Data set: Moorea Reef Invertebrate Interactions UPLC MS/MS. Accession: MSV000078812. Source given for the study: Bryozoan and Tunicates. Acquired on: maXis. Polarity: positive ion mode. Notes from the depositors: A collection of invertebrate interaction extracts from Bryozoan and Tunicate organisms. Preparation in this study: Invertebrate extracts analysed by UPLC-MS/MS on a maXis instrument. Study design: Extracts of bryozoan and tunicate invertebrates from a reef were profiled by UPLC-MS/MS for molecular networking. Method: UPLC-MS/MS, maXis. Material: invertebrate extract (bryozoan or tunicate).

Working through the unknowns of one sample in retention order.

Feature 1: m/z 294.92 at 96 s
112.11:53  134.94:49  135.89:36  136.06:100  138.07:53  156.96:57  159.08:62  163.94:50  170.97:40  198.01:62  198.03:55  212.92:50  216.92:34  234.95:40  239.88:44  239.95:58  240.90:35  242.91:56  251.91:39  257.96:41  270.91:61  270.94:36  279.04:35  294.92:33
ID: Reads as inorganic or metal-containing ion.

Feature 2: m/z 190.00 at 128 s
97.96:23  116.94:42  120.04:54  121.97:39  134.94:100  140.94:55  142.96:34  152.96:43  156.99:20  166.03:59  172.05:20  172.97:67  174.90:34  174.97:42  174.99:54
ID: Reads as inorganic or metal-containing ion.

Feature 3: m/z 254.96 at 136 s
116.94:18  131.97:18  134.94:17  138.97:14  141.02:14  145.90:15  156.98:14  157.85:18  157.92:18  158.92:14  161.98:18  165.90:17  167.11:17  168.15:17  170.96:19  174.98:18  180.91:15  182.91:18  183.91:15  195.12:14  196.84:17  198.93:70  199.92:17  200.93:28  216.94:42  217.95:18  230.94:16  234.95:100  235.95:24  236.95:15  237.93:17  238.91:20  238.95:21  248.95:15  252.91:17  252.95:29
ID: Reads as inorganic or metal-containing ion.
